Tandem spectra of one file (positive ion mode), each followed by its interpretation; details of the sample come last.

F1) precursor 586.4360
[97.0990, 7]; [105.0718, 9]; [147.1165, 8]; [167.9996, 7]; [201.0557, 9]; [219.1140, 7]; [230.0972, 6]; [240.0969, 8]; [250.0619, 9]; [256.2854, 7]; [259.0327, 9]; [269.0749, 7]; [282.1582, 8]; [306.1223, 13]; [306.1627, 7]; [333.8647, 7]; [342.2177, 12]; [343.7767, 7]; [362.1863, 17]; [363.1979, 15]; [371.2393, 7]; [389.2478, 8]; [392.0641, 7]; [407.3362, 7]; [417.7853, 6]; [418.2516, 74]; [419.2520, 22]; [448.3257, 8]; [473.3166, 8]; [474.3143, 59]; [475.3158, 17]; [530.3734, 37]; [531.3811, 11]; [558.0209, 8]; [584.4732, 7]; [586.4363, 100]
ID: Ion C36H61NO3P+, likely [M+H]+ of C36H60NO3P; structure open. This scan alone may not settle the call. Eluted at 13.6 min.
Assigned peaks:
- 586.4363 = C36H61NO3P+ (precursor)
- 530.3734 = C32H53NO3P+
- 474.3143 = C28H45NO3P+
- 473.3166 = C29H46O3P+
- 418.2516 = C24H37NO3P+
- 362.1863 = C20H29NO3P+
- 342.2177 = C18H33NO3P+
- 306.1223 = C16H21NO3P+
- 230.0972 = C17H12N+
- 147.1165 = C11H15+

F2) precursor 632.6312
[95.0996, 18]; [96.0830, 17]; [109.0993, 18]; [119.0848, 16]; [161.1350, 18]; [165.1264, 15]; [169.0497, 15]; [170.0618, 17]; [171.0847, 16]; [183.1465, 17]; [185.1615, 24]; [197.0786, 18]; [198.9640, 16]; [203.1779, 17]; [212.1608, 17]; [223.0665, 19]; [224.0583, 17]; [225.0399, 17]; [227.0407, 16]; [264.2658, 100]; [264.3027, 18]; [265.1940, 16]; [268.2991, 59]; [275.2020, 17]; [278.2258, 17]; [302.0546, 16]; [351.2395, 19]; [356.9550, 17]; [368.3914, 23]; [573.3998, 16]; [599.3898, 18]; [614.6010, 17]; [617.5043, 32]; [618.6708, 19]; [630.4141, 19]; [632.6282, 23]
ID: Best ion formula, uncertain: C42H82NO2+. This ion alone may not settle the call. Some main peaks are unassigned, so the spectrum may be mixed. Eluted at 14.1 min.

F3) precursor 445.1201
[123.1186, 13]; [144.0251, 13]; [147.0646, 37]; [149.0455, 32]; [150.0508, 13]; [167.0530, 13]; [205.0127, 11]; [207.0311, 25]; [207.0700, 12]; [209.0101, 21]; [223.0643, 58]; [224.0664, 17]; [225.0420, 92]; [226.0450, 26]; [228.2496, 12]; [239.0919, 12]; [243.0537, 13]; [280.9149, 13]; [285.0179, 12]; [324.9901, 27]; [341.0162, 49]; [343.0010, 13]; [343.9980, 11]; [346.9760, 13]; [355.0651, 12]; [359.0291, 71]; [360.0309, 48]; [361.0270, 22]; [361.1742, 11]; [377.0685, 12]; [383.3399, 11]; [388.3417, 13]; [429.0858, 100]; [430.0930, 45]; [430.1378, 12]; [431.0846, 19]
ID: Likely siloxane background ion. This scan alone may not settle the call. Eluted at 14.5 min.

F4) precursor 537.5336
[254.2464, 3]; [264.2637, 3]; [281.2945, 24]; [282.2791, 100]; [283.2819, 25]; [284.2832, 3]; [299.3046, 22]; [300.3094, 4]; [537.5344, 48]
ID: [M+H]+ of C34H68N2O2; a weak lead is N-[2-(hexadecanoylamino)ethyl]hexadecanamide, CCCCCCCCCCCCCCCC(=O)NCCNC(=O)CCCCCCCCCCCCCCC or something close to it. Eluted at 13.3 min.
Assigned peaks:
- 537.5344 = C34H69N2O2+ (precursor)
- 299.3046 = C18H39N2O+
- 282.2791 = C18H36NO+
- 281.2945 = C18H37N2+
Candidates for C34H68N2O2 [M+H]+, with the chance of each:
- N-[2-(hexadecanoylamino)ethyl]hexadecanamide, CCCCCCCCCCCCCCCC(=O)NCCNC(=O)CCCCCCCCCCCCCCC: 0.65
- something else: 0.35

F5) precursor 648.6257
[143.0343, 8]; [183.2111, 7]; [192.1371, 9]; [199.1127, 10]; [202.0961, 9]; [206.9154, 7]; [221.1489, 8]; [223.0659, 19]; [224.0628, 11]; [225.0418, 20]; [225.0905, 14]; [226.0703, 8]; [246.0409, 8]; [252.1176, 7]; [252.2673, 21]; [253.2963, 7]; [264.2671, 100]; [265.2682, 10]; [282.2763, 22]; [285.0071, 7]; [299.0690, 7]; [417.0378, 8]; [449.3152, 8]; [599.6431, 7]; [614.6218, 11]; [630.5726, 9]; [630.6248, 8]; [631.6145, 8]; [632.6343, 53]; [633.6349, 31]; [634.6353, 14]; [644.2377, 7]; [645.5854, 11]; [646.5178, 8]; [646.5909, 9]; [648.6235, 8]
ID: Ion C42H82NO3+, likely [M+H]+ of C42H81NO3; structure open. Eluted at 14.2 min.

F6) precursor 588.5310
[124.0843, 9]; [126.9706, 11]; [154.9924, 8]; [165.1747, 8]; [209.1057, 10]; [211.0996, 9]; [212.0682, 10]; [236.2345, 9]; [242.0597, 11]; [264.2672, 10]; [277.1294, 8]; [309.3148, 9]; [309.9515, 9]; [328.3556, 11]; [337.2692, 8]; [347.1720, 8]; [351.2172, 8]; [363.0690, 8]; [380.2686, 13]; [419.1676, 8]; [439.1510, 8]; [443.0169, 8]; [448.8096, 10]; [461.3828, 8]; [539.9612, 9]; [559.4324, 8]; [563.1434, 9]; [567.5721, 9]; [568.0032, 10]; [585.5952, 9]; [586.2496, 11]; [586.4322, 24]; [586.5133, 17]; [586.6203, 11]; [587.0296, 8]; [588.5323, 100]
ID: The ion is C36H71NNaO3+. This ion alone may not settle the call. Eluted at 14.1 min.

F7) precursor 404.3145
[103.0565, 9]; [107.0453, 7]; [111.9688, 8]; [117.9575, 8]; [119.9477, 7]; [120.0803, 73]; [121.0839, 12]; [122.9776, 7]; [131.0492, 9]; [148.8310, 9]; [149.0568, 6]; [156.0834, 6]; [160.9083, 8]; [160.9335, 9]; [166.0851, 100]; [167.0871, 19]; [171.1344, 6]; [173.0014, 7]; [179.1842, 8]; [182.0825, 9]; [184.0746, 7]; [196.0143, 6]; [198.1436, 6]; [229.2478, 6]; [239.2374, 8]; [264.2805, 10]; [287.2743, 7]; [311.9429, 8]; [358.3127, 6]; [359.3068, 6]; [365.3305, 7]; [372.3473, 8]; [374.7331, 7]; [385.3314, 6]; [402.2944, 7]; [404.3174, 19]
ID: [M+H]+ of C25H41NO3; probably Phe-C16:0, CCCCCCCCCCCCCCCC(=O)NC(Cc1ccccc1)C(=O)O or a near isomer. Eluted at 12.4 min.
Assigned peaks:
- 404.3174 = C25H42NO3+ (precursor)
- 358.3127 = C24H40NO+
- 287.2743 = C21H35+
- 239.2374 = C16H31O+
- 184.0746 = C12H10NO+
- 182.0825 = C9H12NO3+
- 166.0851 = C9H12NO2+
- 131.0492 = C9H7O+
- 120.0803 = C8H10N+
Candidates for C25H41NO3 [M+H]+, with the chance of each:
- Phe-C16:0, CCCCCCCCCCCCCCCC(=O)NC(Cc1ccccc1)C(=O)O: 0.43
- something else: 0.57

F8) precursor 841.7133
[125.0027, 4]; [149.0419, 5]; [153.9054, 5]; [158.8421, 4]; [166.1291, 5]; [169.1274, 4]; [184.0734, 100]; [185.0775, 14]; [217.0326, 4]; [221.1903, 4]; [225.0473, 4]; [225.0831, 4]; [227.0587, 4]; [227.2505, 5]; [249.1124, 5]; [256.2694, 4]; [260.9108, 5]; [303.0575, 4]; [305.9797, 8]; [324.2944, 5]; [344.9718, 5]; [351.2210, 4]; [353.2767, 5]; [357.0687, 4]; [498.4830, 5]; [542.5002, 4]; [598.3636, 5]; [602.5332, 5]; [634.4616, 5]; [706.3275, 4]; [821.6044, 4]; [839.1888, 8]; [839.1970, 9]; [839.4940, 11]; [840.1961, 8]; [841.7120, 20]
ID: Probably SM 44:2;O2, C49H97N2O6P, as [M+H]+. Eluted at 12.9 min.
Assigned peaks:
- 841.7120 = C49H98N2O6P+ (precursor)
- 221.1903 = C15H25O+

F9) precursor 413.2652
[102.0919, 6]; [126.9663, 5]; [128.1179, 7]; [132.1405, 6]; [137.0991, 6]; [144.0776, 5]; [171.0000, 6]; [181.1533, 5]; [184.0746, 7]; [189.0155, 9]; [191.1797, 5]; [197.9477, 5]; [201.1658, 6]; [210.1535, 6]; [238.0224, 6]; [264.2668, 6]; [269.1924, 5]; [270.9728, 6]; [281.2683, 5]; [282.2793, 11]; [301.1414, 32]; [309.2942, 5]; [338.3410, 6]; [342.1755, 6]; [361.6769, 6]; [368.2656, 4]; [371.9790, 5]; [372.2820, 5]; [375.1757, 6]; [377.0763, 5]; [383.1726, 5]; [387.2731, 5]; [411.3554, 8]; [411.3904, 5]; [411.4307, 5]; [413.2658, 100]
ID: Best ion formula, uncertain: C24H38NaO4+. This scan alone may not settle the call. Eluted at 13.3 min.

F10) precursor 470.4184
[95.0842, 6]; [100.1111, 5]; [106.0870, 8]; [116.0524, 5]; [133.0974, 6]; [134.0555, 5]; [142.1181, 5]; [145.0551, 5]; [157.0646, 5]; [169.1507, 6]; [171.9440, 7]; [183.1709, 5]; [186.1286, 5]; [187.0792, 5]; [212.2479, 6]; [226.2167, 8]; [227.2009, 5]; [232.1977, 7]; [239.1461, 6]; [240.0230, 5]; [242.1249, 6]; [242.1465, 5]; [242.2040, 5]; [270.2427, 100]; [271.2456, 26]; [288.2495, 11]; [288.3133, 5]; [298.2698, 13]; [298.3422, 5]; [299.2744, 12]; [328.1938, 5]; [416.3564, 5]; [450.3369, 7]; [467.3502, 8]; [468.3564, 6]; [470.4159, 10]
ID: Ranked ion formulas (unconfirmed): C28H56NO4+ (score 0.12, explains 38%). Small ions: 106.0870 C4H12NO2+. Eluted at 13.6 min.

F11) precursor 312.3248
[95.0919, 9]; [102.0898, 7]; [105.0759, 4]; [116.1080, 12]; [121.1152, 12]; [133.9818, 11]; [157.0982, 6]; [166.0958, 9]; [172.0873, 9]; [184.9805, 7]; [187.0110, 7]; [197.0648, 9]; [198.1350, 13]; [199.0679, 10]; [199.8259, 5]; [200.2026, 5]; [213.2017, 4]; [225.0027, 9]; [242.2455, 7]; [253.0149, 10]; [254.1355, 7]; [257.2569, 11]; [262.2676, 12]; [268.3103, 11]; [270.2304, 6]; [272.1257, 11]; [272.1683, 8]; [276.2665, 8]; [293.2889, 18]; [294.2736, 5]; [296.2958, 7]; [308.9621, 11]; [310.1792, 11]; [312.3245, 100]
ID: Best ion formula, uncertain: C20H42NO+. This scan alone may not settle the call. Eluted at 13.2 min.

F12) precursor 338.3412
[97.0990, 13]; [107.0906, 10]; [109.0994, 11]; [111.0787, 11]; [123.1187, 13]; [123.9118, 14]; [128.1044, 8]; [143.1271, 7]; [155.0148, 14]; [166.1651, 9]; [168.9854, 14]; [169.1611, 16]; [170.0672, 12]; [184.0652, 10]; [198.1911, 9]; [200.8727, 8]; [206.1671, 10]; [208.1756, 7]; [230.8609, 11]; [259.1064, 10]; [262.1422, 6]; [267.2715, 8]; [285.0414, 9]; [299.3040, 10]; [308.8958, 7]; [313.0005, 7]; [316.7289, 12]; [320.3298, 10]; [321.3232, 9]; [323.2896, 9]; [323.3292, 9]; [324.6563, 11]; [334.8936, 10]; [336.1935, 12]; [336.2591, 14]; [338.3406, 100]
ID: Best ion formula, uncertain: C22H44NO+. This scan alone may not settle the call. Eluted at 13.0 min.

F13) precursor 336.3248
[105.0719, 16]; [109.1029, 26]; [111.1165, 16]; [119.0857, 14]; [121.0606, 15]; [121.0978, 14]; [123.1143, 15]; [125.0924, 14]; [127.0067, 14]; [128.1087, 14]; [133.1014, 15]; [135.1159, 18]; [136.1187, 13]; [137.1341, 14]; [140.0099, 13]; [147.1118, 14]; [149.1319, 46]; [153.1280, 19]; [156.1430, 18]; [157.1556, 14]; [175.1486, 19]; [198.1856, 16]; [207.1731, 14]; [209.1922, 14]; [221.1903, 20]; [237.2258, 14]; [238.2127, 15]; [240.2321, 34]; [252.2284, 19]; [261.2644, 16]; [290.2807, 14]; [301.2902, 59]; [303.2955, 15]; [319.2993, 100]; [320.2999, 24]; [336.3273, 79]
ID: Ranked ion formulas (unconfirmed): C22H42NO+ (score 0.61, explains 61%). If right, neutral C22H41NO, [M+H]+. Assuming C22H42NO+: fragments: 319.2993 C22H39O+, 301.2902 C22H37+, 290.2807 C20H36N+, 240.2321 C15H30NO+, 221.1903 C15H25O+, 207.1731 C14H23O+, 198.1856 C12H24NO+, 175.1486 C13H19+, 153.1280 C10H17O+, 149.1319 C11H17+, 137.1341 C10H17+, 135.1159 C10H15+, 133.1014 C10H13+, 119.0857 C9H11+, 111.1165 C8H15+. Mass differences fit C2H6O to 290.2807. Eluted at 12.9 min.

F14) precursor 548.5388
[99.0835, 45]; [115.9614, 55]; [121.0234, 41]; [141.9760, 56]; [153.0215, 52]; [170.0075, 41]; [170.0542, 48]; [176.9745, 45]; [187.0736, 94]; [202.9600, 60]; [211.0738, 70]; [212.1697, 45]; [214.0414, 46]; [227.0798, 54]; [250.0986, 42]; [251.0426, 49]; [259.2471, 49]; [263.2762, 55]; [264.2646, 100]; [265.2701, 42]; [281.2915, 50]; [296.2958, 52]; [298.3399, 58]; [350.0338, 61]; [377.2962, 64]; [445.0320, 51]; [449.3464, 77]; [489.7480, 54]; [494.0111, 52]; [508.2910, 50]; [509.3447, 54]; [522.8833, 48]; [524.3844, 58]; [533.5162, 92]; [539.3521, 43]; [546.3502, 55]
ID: Best ion formula, uncertain: C36H70NO2+. This scan alone may not settle the call. Some main peaks are unassigned, so the spectrum may be mixed. Eluted at 14.0 min.

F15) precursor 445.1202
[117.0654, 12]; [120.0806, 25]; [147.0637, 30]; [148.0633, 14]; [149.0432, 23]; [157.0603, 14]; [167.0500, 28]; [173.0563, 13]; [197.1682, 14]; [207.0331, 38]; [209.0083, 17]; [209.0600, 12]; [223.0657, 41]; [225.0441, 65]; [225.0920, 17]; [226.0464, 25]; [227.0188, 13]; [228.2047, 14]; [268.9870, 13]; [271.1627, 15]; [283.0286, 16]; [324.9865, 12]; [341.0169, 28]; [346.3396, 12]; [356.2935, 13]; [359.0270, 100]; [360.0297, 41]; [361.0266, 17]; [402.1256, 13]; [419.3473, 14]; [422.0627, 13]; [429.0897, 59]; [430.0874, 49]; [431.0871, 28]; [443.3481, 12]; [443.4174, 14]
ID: Likely siloxane background ion. This scan alone may not settle the call. Eluted at 13.0 min.

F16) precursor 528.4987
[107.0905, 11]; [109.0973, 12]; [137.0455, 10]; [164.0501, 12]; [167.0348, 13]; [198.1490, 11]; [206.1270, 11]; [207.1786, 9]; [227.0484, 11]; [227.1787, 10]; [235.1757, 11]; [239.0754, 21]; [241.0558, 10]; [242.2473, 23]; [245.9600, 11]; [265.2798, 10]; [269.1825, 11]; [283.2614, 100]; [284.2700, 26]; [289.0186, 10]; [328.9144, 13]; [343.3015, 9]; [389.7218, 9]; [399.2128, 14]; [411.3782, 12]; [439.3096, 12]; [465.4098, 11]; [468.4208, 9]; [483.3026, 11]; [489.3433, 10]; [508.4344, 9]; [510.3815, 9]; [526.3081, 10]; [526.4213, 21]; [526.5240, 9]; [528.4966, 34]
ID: Ranked ion formulas (unconfirmed): C32H66NO4+ (score 0.39, explains 50%). Eluted at 12.9 min.

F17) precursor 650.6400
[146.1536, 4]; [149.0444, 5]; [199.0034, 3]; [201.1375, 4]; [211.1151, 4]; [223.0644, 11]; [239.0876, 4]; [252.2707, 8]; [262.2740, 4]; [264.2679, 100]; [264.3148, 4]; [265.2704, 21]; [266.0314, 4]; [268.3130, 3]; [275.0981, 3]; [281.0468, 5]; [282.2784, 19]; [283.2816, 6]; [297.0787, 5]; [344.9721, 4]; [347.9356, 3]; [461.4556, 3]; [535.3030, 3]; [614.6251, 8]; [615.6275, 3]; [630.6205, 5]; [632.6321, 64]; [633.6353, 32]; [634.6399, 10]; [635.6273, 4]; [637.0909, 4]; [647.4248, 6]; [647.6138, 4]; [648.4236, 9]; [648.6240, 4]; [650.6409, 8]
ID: Ion C42H84NO3+, likely [M+H]+ of C42H83NO3; structure open. Eluted at 14.1 min.
Assigned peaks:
- 650.6409 = C42H84NO3+ (precursor)
- 632.6321 = C42H82NO2+
- 614.6251 = C42H80NO+
- 282.2784 = C18H36NO+
- 264.2679 = C18H34N+
- 252.2707 = C17H34N+

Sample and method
Source given for the study: mixed oral bacterial isolates
Mass spectrometer: maXis
Run details: medium: SHI medium with sucrose; material: biofilm extract
Project: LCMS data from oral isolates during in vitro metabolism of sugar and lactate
